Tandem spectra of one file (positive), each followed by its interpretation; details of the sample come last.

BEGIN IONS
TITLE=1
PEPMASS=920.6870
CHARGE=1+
69.0708 5 C5H9+
71.0864 26 C5H11+
73.0656 10 C4H9O+
83.0863 5 C6H11+
85.1019 16 C6H13+
86.0972 5
87.0448 18 C4H7O2+
89.0605 100 C4H9O2+
97.1019 6 C7H13+
111.1175 3
117.0915 12 C6H13O2+
130.0868 4
131.0708 4 C6H11O3+
133.0864 55 C6H13O3+
161.1176 4
175.0966 5 C8H15O4+
177.1127 26 C8H17O4+
184.0741 12 C9H12O4+•
221.1390 6 C10H21O5+
313.3110 9 C20H41O2+
357.3370 5 C22H45O3+
920.6962 6 C46H98NO16+ precursor
END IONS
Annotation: [M+NH4]+ of C46H94O16; a weak lead is CCCCCCCCCCCCCCCCOCCOCCOCCOCCOCCOCCOCCOCCOCCOCCOCCOCCOCCOCCOCCO or something close to it. Class: Organooxygen compounds. Elutes at 3.3 min.
Ranked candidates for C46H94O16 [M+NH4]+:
  CCCCCCCCCCCCCCCCOCCOCCOCCOCCOCCOCCOCCOCCOCCOCCOCCOCCOCCOCCOCCO, p=0.37
  something else, p=0.63

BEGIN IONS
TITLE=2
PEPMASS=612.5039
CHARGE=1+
55.0552 3
57.0708 36 C4H9+
69.0708 3
71.0864 30 C5H11+
73.0657 7 C4H9O+
83.0866 5 C6H11+
85.1020 18 C6H13+
87.0447 5 C4H7O2+
89.0605 100
97.1018 8 C7H13+
111.1175 4 C8H15+
117.0916 6 C6H13O2+
130.0867 4
133.0864 50
177.1128 23
221.1390 6
283.1756 3
313.3108 9 C20H41O2+
357.3378 6
371.2287 10 C16H35O9+
595.4797 15 C32H67O9+ (loss of NH3)
612.5059 5 C32H70NO9+ precursor
END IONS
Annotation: [M+NH4]+ of C32H66O9; a weak lead is CCCCCCCCCCCCOCCOCCOCCOCCOCCOCCOCCOCCOCCCC or something close to it. Class: Organooxygen compounds. Elutes at 3.4 min.
Ranked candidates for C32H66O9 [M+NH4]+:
  CCCCCCCCCCCCOCCOCCOCCOCCOCCOCCOCCOCCOCCCC, p=0.63
  CCCCCCCCCCCCCCCCOCCOCCOCCOCCOCCOCCOCCOCCO, p=0.04
  something else, p=0.33

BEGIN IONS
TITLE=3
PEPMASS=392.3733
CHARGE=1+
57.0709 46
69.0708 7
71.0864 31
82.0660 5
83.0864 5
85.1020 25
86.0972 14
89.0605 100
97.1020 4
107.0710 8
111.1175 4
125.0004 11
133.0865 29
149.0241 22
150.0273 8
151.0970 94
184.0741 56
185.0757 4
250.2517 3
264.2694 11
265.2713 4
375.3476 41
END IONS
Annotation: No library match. No confident formula. By mass alone: 107.0710 C4H11O3+, 89.0605 C4H9O2+, 86.0972 C5H12N+, 85.1020 C6H13+, 83.0864 C6H11+, 82.0660 C5H8N+, 71.0864 C5H11+, 69.0708 C5H9+, 57.0709 C4H9+. Often a marker: 89.0605 (polyethylene glycol unit); isomers are possible. Elutes at 3.4 min.

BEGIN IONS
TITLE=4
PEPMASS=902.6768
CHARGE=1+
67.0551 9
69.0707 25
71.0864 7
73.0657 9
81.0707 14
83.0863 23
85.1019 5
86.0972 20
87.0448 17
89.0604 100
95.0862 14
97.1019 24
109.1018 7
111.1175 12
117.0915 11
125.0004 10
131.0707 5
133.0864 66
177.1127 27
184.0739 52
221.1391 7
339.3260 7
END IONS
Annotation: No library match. No confident formula. By mass alone: 111.1175 C8H15+, 109.1018 C8H13+, 97.1019 C7H13+, 95.0862 C7H11+, 89.0604 C4H9O2+, 87.0448 C4H7O2+, 86.0972 C5H12N+, 83.0863 C6H11+, 81.0707 C6H9+, 73.0657 C4H9O+, 71.0864 C5H11+, 69.0707 C5H9+, 67.0551 C5H7+. Often a marker: 89.0604 (polyethylene glycol unit); isomers are possible. Elutes at 3.3 min.

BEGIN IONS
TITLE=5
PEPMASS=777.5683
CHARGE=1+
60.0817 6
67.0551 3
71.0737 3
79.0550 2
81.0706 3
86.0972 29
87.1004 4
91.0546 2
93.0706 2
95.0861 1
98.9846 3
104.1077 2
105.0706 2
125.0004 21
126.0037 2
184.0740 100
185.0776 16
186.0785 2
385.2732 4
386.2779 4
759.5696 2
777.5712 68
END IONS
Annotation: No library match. No confident formula. By mass alone: 86.0972 C5H12N+, 60.0817 C3H10N+. Elutes at 3.5 min.

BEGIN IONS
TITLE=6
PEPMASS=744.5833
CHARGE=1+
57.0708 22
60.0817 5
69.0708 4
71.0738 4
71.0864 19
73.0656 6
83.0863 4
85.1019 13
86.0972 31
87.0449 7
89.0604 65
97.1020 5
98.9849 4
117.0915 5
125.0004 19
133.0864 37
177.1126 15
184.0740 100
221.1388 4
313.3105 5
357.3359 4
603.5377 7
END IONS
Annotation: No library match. No confident formula. By mass alone: 89.0604 C4H9O2+, 87.0449 C4H7O2+, 86.0972 C5H12N+, 85.1019 C6H13+, 73.0656 C4H9O+, 71.0864 C5H11+, 60.0817 C3H10N+, 57.0708 C4H9+. Often a marker: 89.0604 (polyethylene glycol unit); isomers are possible. Elutes at 3.3 min.

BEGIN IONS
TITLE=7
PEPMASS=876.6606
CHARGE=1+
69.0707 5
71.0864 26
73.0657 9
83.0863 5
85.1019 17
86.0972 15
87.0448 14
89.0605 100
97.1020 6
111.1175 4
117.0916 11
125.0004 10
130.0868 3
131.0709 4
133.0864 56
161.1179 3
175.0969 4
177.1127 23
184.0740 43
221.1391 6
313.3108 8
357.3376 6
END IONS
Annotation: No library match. No confident formula. By mass alone: 117.0916 C6H13O2+, 97.1020 C7H13+, 89.0605 C4H9O2+, 87.0448 C4H7O2+, 86.0972 C5H12N+, 85.1019 C6H13+, 83.0863 C6H11+, 73.0657 C4H9O+, 71.0864 C5H11+. Often a marker: 89.0605 (polyethylene glycol unit); isomers are possible. Elutes at 3.3 min.

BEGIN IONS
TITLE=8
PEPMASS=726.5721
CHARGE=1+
55.0552 20 C4H7+
57.0708 15 C4H9+
67.0551 15 C5H7+
69.0707 30 C5H9+
71.0864 8 C5H11+
73.0656 6 C4H9O+
81.0707 18 C6H9+
83.0863 23 C6H11+
85.1018 5 C6H13+
86.0973 7
87.0448 10 C4H7O2+
89.0604 100
95.0861 14 C7H11+
97.1019 23 C7H13+
109.1017 9 C8H13+
111.1173 11 C8H15+
117.0916 7 C6H13O2+
133.0864 61
177.1127 28
184.0739 14 C9H12O4+•
221.1395 8
339.3258 7
END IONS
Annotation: [M+NH4]+ of C38H76O11; a weak lead is CCCCCCCCC=CCCCCCCCCOCCOCCOCCOCCOCCOCCOCCOCCOCCOCCO or something close to it. Class: Organooxygen compounds. Elutes at 3.4 min.
Ranked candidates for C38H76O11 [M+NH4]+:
  CCCCCCCCC=CCCCCCCCCOCCOCCOCCOCCOCCOCCOCCOCCOCCOCCO, p=0.62
  something else, p=0.38

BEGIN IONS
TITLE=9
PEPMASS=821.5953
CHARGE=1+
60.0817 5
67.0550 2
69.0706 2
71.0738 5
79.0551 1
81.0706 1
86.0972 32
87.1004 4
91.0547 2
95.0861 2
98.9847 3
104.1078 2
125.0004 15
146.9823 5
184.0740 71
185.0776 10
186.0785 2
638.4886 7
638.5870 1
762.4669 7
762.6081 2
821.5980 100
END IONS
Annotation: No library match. No confident formula. By mass alone: 86.0972 C5H12N+, 60.0817 C3H10N+. Elutes at 3.5 min.

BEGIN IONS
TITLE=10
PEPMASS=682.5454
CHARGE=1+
55.0552 18 C4H7+
57.0709 14 C4H9+
67.0551 11 C5H7+
69.0708 29 C5H9+
71.0863 10 C5H11+
73.0657 8 C4H9O+
81.0707 15 C6H9+
83.0863 26 C6H11+
85.1021 6 C6H13+
87.0448 7 C4H7O2+
89.0605 100
95.0863 13 C7H11+
97.1019 26 C7H13+
109.1019 9 C8H13+
111.1176 11 C8H15+
117.0917 7 C6H13O2+
133.0864 62
177.1128 23
221.1387 6
339.3268 8 C22H43O2+
415.2551 7 C18H39O10+
665.5189 9
END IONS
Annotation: [M+NH4]+ of C36H72O10; a weak lead is CCCCCCCCC=CCCCCCCCCOCCOCCOCCOCCOCCOCCOCCOCCOCCO or something close to it. Class: Organooxygen compounds. Elutes at 3.4 min.
Ranked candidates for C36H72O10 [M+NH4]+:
  CCCCCCCCC=CCCCCCCCCOCCOCCOCCOCCOCCOCCOCCOCCOCCO, p=0.58
  something else, p=0.42

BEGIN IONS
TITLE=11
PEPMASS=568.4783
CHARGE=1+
57.0708 32 C4H9+
69.0707 3
71.0864 29 C5H11+
73.0657 8 C4H9O+
83.0864 6 C6H11+
85.1019 19 C6H13+
87.0450 4 C4H7O2+
89.0605 100
97.1020 6 C7H13+
111.1171 3
117.0917 6 C6H13O2+
130.0867 3
133.0865 55
177.1128 24
184.0740 3
221.1392 7
269.2849 3
313.3092 7
327.2015 19
357.3363 7
551.4550 31 C30H63O8+ (loss of NH3)
568.4785 4 C30H66NO8+ precursor
END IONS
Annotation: [M+NH4]+ of C30H62O8; a weak lead is CCCCCCCCCCCCCCCCOCCOCCOCCOCCOCCOCCOCCO or something close to it. Class: Organooxygen compounds. Elutes at 3.4 min.
Ranked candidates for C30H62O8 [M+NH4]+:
  CCCCCCCCCCCCCCCCOCCOCCOCCOCCOCCOCCOCCO, p=0.68
  something else, p=0.32

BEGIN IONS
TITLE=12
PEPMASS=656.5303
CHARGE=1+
55.0552 3
57.0708 33 C4H9+
69.0708 5 C5H9+
71.0864 28 C5H11+
73.0656 8 C4H9O+
83.0863 5 C6H11+
85.1020 18 C6H13+
87.0448 7 C4H7O2+
89.0604 100
97.1019 7 C7H13+
111.1174 4
117.0917 7 C6H13O2+
133.0864 53
177.1127 22
221.1391 6
269.2840 3
283.1758 3
313.3107 10 C20H41O2+
357.3369 6 C22H45O3+
415.2555 6 C18H39O10+
639.5053 10 C34H71O10+ (loss of NH3)
656.5336 5 C34H74NO10+ precursor
END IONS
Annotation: [M+NH4]+ of C34H70O10; probably CCCCCCCCCCCCCCCCOCCOCCOCCOCCOCCOCCOCCOCCOCCO or a near isomer. Class: Organooxygen compounds. Elutes at 3.4 min.
Ranked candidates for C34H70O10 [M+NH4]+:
  CCCCCCCCCCCCCCCCOCCOCCOCCOCCOCCOCCOCCOCCOCCO, p=0.70
  something else, p=0.30

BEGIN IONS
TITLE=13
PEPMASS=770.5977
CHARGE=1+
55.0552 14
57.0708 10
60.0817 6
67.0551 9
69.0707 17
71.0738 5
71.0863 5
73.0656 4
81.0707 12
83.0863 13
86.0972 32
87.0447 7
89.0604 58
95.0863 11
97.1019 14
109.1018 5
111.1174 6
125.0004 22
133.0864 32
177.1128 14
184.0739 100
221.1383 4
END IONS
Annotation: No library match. No confident formula. By mass alone: 111.1174 C8H15+, 109.1018 C8H13+, 97.1019 C7H13+, 95.0863 C7H11+, 89.0604 C4H9O2+, 87.0447 C4H7O2+, 86.0972 C5H12N+, 83.0863 C6H11+, 81.0707 C6H9+, 69.0707 C5H9+, 67.0551 C5H7+, 60.0817 C3H10N+, 57.0708 C4H9+, 55.0552 C4H7+. Often a marker: 89.0604 (polyethylene glycol unit); isomers are possible. Elutes at 3.4 min.

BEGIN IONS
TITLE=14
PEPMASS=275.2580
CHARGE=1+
55.0552 1
57.0708 78 C4H9+
69.0707 2
71.0864 52 C5H11+
85.1020 26 C6H13+
89.0605 100
97.1019 1
99.1176 2
107.0710 87 C4H11O3+
113.1332 1
130.0866 3
END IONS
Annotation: [M+H]+ of C16H34O3; probably 2-(2-dodecoxyethoxy)ethanol, CCCCCCCCCCCCOCCOCCO or a near isomer. Class: Organooxygen compounds. Elutes at 3.1 min.
Ranked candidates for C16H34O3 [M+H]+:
  2-(2-dodecoxyethoxy)ethanol, CCCCCCCCCCCCOCCOCCO, p=0.77
  something else, p=0.23

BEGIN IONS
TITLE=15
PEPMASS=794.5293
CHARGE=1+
57.0709 4 C4H9+
60.0817 6 C3H10N+
67.0551 6 C5H7+
69.0707 3
71.0738 8
71.0863 3
79.0549 4
81.0707 5 C6H9+
86.0972 51 C5H12N+
91.0548 4 C7H7+
93.0706 3
95.0862 4 C7H11+
98.9848 4
105.0705 2
125.0004 20
146.9822 7 C2H5NaO4P+
184.0739 100
185.0777 4
611.4648 16 C39H64O3P+
653.5524 6
735.4576 19
794.5341 8 C42H78NNaO9P+ precursor
END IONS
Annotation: Best ion formula, uncertain: C42H78NNaO9P+. Class: Glycerophospholipids. This scan alone may not settle the call. Elutes at 3.5 min.

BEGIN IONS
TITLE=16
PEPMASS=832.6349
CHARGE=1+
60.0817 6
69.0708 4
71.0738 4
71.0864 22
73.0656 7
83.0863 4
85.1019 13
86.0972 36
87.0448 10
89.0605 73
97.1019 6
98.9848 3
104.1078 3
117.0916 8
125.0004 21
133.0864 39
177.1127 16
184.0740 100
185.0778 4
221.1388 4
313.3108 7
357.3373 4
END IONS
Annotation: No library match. No confident formula. By mass alone: 117.0916 C6H13O2+, 97.1019 C7H13+, 89.0605 C4H9O2+, 87.0448 C4H7O2+, 86.0972 C5H12N+, 85.1019 C6H13+, 73.0656 C4H9O+, 71.0864 C5H11+, 60.0817 C3H10N+. Often a marker: 89.0605 (polyethylene glycol unit); isomers are possible. Elutes at 3.3 min.

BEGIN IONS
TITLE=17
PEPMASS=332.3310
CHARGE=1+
58.0661 32 C3H8N+
65.0395 2
91.0550 93 C7H7+
119.0861 2
240.2692 26 C16H34N+ (loss of C7H8)
276.1597 4
332.3320 100 C23H42N+ precursor
END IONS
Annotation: [M]+ of C23H42N; a weak lead is Benzyl-dimethyl-tetradecylammonium, CCCCCCCCCCCCCC[N+](C)(C)Cc1ccccc1 or something close to it. Class: Benzene and substituted derivatives. Elutes at 3.0 min.
Ranked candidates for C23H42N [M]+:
  Benzyl-dimethyl-tetradecylammonium, CCCCCCCCCCCCCC[N+](C)(C)Cc1ccccc1, p=0.70
  something else, p=0.30

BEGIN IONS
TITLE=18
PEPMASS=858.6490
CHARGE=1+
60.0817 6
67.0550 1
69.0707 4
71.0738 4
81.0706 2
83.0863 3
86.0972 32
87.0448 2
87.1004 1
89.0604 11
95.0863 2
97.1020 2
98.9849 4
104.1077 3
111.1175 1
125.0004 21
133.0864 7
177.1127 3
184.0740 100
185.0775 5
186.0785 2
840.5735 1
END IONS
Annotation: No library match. No confident formula. By mass alone: 89.0604 C4H9O2+, 86.0972 C5H12N+, 60.0817 C3H10N+. Elutes at 3.4 min.

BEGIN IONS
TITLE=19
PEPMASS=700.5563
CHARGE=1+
55.0551 4
57.0708 34 C4H9+
69.0707 6 C5H9+
71.0864 31 C5H11+
73.0656 8 C4H9O+
83.0863 5 C6H11+
85.1020 20 C6H13+
86.0972 5
87.0449 9 C4H7O2+
89.0604 100 C4H9O2+
97.1019 7 C7H13+
111.1174 3
117.0916 8 C6H13O2+
133.0864 50 C6H13O3+
177.1127 22 C8H17O4+
184.0739 12 C9H12O4+•
221.1388 6 C10H21O5+
313.3105 8 C20H41O2+
357.3371 5 C22H45O3+
459.2809 4 C20H43O11+
683.5326 5 C36H75O11+ (loss of NH3)
700.5615 4 C36H78NO11+ precursor
END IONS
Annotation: [M+NH4]+ of C36H74O11; a weak lead is CCCCCCCCCCCCCCCCOCCOCCOCCOCCOCCOCCOCCOCCOCCOCCO or something close to it. Class: Organooxygen compounds. Elutes at 3.3 min.
Ranked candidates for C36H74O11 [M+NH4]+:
  CCCCCCCCCCCCCCCCOCCOCCOCCOCCOCCOCCOCCOCCOCCOCCO, p=0.40
  something else, p=0.60

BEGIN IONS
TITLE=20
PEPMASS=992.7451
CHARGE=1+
69.0707 3
71.0864 22 C5H11+
73.0657 10 C4H9O+
83.0863 6 C6H11+
85.1020 16 C6H13+
87.0448 19 C4H7O2+
89.0605 100 C4H9O2+
97.1020 8 C7H13+
111.1174 4 C8H15+
117.0916 12 C6H13O2+
130.0865 6
131.0710 6 C6H11O3+
133.0864 64 C6H13O3+
161.1174 4 C8H17O3+
175.0972 3
177.1127 25 C8H17O4+
184.0734 4
221.1389 8 C10H21O5+
341.3420 7 C22H45O2+
385.3684 7 C24H49O3+
975.7148 4
992.7501 14 C50H106NO17+ precursor
END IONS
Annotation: [M+NH4]+ of C50H102O17; a weak lead is CCCCCCCCCCCCCCCCCCOCCOCCOCCOCCOCCOCCOCCOCCOCCOCCOCCOCCOCCOCCOCCOCCO or something close to it. Elutes at 3.4 min.
Ranked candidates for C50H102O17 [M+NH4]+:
  CCCCCCCCCCCCCCCCCCOCCOCCOCCOCCOCCOCCOCCOCCOCCOCCOCCOCCOCCOCCOCCOCCO, p=0.51
  CC(C)CCCCCCCCCCCCCCCOCCOCCOCCOCCOCCOCCOCCOCCOCCOCCOCCOCCOCCOCCOCCOCCO, p=0.04
  something else, p=0.45

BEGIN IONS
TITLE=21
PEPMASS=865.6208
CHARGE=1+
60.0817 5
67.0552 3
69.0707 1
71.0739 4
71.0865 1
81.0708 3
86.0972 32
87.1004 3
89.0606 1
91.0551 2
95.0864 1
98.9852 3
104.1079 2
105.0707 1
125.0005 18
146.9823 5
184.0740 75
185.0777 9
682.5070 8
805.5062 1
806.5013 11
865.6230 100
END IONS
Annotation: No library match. No confident formula. By mass alone: 86.0972 C5H12N+, 60.0817 C3H10N+. Elutes at 3.5 min.

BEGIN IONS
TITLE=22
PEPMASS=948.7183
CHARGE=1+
69.0707 5 C5H9+
71.0863 22 C5H11+
73.0656 11 C4H9O+
83.0864 5 C6H11+
85.1020 17 C6H13+
87.0448 18 C4H7O2+
89.0604 100 C4H9O2+
97.1019 7 C7H13+
111.1175 4 C8H15+
117.0916 12 C6H13O2+
130.0868 6
131.0706 5 C6H11O3+
133.0864 56 C6H13O3+
161.1176 4
175.0974 3
177.1127 27 C8H17O4+
221.1391 8 C10H21O5+
297.3165 3
341.3416 8
385.3683 4 C24H49O3+
931.6936 4
948.7225 11 C48H102NO16+ precursor
END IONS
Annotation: C48H102NO16+; most likely C48H98O16 as [M+NH4]+. No structure assigned. Elutes at 3.4 min.
Ranked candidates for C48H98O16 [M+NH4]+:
  CCCCCCCCCCCCCCCCCCOCCOCCOCCOCCOCCOCCOCCOCCOCCOCCOCCOCCOCCOCCOCCO, p=0.48
  something else, p=0.52

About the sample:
Species: Mus musculus
MS platform: Q Exactive Plus
Method: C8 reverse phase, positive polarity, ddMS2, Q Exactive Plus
Material: lung tissue
Extract: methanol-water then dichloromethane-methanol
Treatment: influenza A virus infection
Health: influenza
Latitude and longitude as deposited: 35.19 N, 97.44 W
Study: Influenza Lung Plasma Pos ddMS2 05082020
